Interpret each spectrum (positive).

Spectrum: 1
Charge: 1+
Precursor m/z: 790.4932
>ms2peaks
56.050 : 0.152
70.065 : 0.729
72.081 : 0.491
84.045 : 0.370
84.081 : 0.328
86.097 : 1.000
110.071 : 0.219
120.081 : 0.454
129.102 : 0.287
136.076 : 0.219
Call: Low-mass fragments fit 136.076 C8H10NO+, 129.102 C6H13N2O+, 120.081 C8H10N+, 110.071 C5H8N3+, 86.097 C5H12N+, 84.081 C5H10N+, 84.045 C4H6NO+, 72.081 C4H10N+, 70.065 C4H8N+, 56.050 C3H6N+. Often a marker: 136.076 (tyrosine immonium), 120.081 (phenylalanine immonium), 110.071 (histidine immonium); isomers are possible. It comes off at 5.1 min.

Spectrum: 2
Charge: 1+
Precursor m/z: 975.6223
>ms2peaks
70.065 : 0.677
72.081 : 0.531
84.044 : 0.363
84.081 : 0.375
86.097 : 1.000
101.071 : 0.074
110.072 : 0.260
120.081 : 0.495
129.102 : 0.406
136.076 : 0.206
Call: Low-mass fragments fit 136.076 C8H10NO+, 129.102 C6H13N2O+, 120.081 C8H10N+, 110.072 C5H8N3+, 101.071 C4H9N2O+, 86.097 C5H12N+, 84.081 C5H10N+, 84.044 C4H6NO+, 72.081 C4H10N+, 70.065 C4H8N+. Often a marker: 136.076 (tyrosine immonium), 120.081 (phenylalanine immonium), 110.072 (histidine immonium); isomers are possible. It comes off at 5.2 min.

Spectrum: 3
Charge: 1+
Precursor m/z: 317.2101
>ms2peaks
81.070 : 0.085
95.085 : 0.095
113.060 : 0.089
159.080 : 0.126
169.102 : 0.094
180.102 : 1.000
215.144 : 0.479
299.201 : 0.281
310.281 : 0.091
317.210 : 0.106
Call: Composition C20H29O3+; not identified further. Some main peaks are unassigned, so the spectrum may be mixed. It comes off at 5.3 min.

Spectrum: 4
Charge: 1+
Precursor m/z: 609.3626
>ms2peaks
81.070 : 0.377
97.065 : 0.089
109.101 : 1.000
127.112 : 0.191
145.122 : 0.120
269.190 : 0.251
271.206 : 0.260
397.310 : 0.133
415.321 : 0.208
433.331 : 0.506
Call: Ion C33H53O10+, likely [M+H]+ of C33H52O10; structure open. It comes off at 5.0 min.
Annotated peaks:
  81.070: C6H9+
  97.065: C6H9O+
  109.101: C8H13+
  127.112: C8H15O+
  145.122: C8H17O2+
  269.190: C19H25O+
  271.206: C19H27O+
  397.310: C27H41O2+
  415.321: C27H43O3+
  433.331: C27H45O4+

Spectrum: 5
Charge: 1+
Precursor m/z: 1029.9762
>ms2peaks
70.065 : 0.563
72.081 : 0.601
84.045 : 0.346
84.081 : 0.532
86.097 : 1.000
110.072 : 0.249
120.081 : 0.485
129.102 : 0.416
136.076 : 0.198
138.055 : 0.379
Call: Low-mass fragments fit 138.055 C7H8NO2+, 136.076 C8H10NO+, 129.102 C6H13N2O+, 120.081 C8H10N+, 110.072 C5H8N3+, 86.097 C5H12N+, 84.081 C5H10N+, 84.045 C4H6NO+, 72.081 C4H10N+, 70.065 C4H8N+. Often a marker: 136.076 (tyrosine immonium), 120.081 (phenylalanine immonium), 110.072 (histidine immonium); isomers are possible. It comes off at 5.1 min.

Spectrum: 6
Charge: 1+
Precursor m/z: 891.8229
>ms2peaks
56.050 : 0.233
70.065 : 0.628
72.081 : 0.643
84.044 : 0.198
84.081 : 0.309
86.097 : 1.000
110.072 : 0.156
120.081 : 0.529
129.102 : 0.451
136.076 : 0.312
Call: Low-mass fragments fit 136.076 C8H10NO+, 120.081 C8H10N+, 86.097 C5H12N+, 84.081 C5H10N+, 84.044 C4H6NO+, 72.081 C4H10N+, 70.065 C4H8N+, 56.050 C3H6N+. Often a marker: 136.076 (tyrosine immonium), 120.081 (phenylalanine immonium), 86.097 (leucine or isoleucine immonium); isomers are possible. It comes off at 5.8 min.

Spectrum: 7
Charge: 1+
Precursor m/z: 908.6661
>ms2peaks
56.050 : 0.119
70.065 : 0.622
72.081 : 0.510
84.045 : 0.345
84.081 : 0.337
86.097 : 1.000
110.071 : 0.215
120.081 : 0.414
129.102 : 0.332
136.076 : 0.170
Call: Low-mass fragments fit 136.076 C8H10NO+, 129.102 C6H13N2O+, 120.081 C8H10N+, 110.071 C5H8N3+, 86.097 C5H12N+, 84.081 C5H10N+, 84.045 C4H6NO+, 72.081 C4H10N+, 70.065 C4H8N+, 56.050 C3H6N+. Often a marker: 136.076 (tyrosine immonium), 120.081 (phenylalanine immonium), 110.071 (histidine immonium); isomers are possible. It comes off at 5.0 min.

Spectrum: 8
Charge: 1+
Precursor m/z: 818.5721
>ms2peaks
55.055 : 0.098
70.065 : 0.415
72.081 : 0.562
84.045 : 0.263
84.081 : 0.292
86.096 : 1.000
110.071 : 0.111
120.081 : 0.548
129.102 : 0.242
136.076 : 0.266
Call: Low-mass fragments fit 136.076 C8H10NO+, 129.102 C6H13N2O+, 120.081 C8H10N+, 110.071 C5H8N3+, 86.096 C5H12N+, 84.081 C5H10N+, 84.045 C4H6NO+, 72.081 C4H10N+, 70.065 C4H8N+, 55.055 C4H7+. Often a marker: 136.076 (tyrosine immonium), 120.081 (phenylalanine immonium), 86.096 (leucine or isoleucine immonium); isomers are possible. It comes off at 6.0 min.

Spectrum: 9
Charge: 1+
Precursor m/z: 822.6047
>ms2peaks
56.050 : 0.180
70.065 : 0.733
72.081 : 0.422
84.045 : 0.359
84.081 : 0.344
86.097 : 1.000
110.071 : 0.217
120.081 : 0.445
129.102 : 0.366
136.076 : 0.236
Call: Low-mass fragments fit 136.076 C8H10NO+, 129.102 C6H13N2O+, 120.081 C8H10N+, 110.071 C5H8N3+, 86.097 C5H12N+, 84.081 C5H10N+, 84.045 C4H6NO+, 72.081 C4H10N+, 70.065 C4H8N+, 56.050 C3H6N+. Often a marker: 136.076 (tyrosine immonium), 120.081 (phenylalanine immonium), 110.071 (histidine immonium); isomers are possible. It comes off at 5.1 min.

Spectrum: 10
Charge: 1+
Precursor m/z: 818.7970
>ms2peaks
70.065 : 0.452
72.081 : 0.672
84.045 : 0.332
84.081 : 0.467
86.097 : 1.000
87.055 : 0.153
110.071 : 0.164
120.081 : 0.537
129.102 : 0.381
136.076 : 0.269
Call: Low-mass fragments fit 136.076 C8H10NO+, 129.102 C6H13N2O+, 120.081 C8H10N+, 110.071 C5H8N3+, 87.055 C3H7N2O+, 86.097 C5H12N+, 84.081 C5H10N+, 84.045 C4H6NO+, 72.081 C4H10N+, 70.065 C4H8N+. Often a marker: 136.076 (tyrosine immonium), 120.081 (phenylalanine immonium), 110.071 (histidine immonium); isomers are possible. It comes off at 5.3 min.
